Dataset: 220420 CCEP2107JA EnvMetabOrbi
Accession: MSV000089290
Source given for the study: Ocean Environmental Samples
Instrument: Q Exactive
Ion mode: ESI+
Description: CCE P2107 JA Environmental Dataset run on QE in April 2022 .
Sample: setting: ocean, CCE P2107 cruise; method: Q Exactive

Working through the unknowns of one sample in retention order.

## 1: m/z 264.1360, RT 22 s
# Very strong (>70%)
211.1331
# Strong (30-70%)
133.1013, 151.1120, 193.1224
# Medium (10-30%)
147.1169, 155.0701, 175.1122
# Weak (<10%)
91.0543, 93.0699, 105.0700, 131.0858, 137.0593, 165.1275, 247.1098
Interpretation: Small ions: 165.1275 C11H17O+, 155.0701 C8H11O3+, 151.1120 C10H15O+, 147.1169 C11H15+, 105.0700 C8H9+, 93.0699 C7H9+.

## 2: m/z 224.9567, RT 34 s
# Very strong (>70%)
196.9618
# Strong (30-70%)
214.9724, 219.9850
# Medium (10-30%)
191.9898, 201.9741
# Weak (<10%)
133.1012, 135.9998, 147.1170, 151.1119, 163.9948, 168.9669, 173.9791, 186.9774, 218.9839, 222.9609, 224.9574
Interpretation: Reads as inorganic or metal-containing ion. Confidence 0.80.

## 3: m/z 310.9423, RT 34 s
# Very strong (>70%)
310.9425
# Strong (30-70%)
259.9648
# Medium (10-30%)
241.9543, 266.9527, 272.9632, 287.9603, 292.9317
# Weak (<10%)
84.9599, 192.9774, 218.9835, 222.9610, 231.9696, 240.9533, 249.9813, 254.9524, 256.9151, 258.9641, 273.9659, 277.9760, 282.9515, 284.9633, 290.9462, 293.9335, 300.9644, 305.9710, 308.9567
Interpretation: Reads as inorganic or metal-containing ion. Confidence 0.65.

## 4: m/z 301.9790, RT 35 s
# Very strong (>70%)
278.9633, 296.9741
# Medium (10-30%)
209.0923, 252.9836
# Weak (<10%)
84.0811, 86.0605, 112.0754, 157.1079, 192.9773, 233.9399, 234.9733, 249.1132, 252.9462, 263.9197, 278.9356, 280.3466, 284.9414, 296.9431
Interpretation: Reads as inorganic or metal-containing ion. Confidence 0.80.

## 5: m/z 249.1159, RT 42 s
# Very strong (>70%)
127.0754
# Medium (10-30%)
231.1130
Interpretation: Small ions: 127.0754 C7H11O2+. Formula candidates: C11H21O4S+ (score 0.22, explains 53%).

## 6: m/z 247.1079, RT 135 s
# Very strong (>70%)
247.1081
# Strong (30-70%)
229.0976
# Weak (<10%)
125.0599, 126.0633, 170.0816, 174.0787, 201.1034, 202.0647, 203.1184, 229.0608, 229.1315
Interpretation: Likely formula C13H14N2O3 ([M+H]+, ion C13H15N2O3+). Confidence 0.89.
Assigned peaks: 247.1081: C13H15N2O3+ (precursor); 229.0976: C13H13N2O2+ loss of H2O; 203.1184: C12H15N2O+ loss of CO2; 201.1034: C12H13N2O+ loss of CH2O2; 174.0787: C10H10N2O+•; 170.0816: C8H12NO3+ loss of C5H3N; 125.0599: C7H9O2+

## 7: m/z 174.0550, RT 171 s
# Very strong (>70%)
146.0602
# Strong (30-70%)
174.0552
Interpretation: Likely formula C10H7NO2 ([M+H]+, ion C10H8NO2+). A better scan would help confirm this. Confidence 0.92.
Chance of each structure: 2-quinolinecarboxylic acid, O=C(O)c1ccc2ccccc2n1 as [M+H]+, p=24%; (2-oxo-2,3-dihydro-1H-indol-3-yl)acetic acid, O=C(O)CC1C(O)=Nc2ccccc21 as [M+H-H2O]+, p=5%; N-Phenylmaleimide, O=C1C=CC(=O)N1c1ccccc1 as [M+H]+, p=3%; none of these, p=68%
Assigned peaks: 174.0552: C10H8NO2+ (precursor); 146.0602: C9H8NO+ loss of CO

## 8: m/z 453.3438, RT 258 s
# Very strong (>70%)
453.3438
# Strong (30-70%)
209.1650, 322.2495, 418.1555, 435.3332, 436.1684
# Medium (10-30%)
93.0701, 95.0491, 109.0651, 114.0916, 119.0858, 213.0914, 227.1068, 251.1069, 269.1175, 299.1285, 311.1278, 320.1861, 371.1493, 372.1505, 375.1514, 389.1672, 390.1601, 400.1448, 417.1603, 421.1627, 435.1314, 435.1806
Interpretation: Composition C24H45N4O4+; not identified further. A better scan would help confirm this.
